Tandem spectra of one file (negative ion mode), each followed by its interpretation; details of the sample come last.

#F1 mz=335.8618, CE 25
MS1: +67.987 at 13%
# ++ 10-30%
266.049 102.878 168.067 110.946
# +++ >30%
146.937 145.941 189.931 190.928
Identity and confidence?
Reads as inorganic or metal-containing ion. Eluted at 15 s.

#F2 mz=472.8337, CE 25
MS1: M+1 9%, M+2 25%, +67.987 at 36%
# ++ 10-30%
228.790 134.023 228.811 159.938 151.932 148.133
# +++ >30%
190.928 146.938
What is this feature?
Reads as inorganic or metal-containing ion. Eluted at 15 s.

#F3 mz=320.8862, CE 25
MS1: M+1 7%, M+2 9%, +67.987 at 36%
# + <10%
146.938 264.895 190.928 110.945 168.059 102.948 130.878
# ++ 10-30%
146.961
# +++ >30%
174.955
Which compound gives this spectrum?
Reads as inorganic or metal-containing ion. Eluted at 13 s.

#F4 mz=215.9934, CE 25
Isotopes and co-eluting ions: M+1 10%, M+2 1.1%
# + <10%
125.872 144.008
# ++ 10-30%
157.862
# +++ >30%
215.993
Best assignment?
Reads as inorganic or metal-containing ion. A better scan would help confirm this. Eluted at 13 s.

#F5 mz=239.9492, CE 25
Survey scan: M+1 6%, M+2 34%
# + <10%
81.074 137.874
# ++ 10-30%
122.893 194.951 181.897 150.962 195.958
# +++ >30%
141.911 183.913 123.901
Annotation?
Reads as inorganic or metal-containing ion. Eluted at 14 s.

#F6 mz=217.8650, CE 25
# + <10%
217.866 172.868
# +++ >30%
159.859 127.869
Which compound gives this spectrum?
Reads as inorganic or metal-containing ion. Eluted at 16 s.

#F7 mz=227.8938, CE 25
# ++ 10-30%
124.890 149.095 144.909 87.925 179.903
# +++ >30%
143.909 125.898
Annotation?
Reads as inorganic or metal-containing ion. Eluted at 16 s.

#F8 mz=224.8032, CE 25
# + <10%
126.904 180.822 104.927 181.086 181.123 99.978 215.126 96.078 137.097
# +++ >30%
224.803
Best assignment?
Reads as inorganic or metal-containing ion. Eluted at 16 s.

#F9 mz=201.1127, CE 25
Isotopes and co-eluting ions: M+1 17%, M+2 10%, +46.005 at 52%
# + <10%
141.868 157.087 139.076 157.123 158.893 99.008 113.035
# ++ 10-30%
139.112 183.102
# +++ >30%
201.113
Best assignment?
Tentatively Sebacic acid, O=C(O)CCCCCCCCC(=O)O or a related isomer (C10H18O4, [M-H]-). Class: Fatty Acyls. Eluted at 12 s.
Structure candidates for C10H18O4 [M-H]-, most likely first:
  Sebacic acid, O=C(O)CCCCCCCCC(=O)O (0.23)
  other (0.77)
Fragment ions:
  m/z 99.008 C4H3O3-
  m/z 139.076 C8H11O2- (loss of C2H6O2)
  m/z 139.112 C9H15O- (loss of CH2O3)
  m/z 157.087 C8H13O3- (loss of C2H4O)
  m/z 157.123 C9H17O2- (loss of CO2)
  m/z 183.102 C10H15O3- (loss of H2O)
  m/z 201.113 precursor

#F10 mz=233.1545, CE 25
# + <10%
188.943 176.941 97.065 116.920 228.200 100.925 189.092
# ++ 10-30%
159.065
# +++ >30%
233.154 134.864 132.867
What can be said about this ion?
Reads as inorganic or metal-containing ion. The spectrum may be mixed. Eluted at 16 s.

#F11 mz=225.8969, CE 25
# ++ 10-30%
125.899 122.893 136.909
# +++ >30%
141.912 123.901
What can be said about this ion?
Reads as inorganic or metal-containing ion. Eluted at 14 s.

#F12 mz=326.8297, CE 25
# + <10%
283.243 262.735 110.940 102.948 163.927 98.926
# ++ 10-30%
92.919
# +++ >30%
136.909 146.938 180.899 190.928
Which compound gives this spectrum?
Reads as inorganic or metal-containing ion. The spectrum may be mixed. Eluted at 14 s.

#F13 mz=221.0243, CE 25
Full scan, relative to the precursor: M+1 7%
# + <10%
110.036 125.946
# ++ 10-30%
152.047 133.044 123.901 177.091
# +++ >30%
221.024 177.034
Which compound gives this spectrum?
Mass differences fit CO2 to 177.034. No confident formula. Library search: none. Eluted at 13 s.

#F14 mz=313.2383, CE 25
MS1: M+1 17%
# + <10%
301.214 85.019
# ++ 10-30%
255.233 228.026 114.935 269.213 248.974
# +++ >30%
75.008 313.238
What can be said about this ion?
Ion C18H33O4-, likely [M-H]- of C18H34O4; structure open. Eluted at 15 s.

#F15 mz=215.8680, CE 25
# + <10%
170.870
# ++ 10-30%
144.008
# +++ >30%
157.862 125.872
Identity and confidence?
Reads as inorganic or metal-containing ion. A better scan would help confirm this. The spectrum may be mixed. Eluted at 14 s.

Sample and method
Source: Mus musculus
Instrument: Thermo Q Exactive Plus Orbitrap
Preparation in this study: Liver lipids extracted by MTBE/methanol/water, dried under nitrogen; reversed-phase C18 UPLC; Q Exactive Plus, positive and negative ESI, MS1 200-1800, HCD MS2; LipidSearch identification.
Treatment: 24 h fasting then N-acetylcysteine
Method: negative mode, reversed phase C18
Genotype: wild type
Time: 3 h NAC
Material: liver
Project: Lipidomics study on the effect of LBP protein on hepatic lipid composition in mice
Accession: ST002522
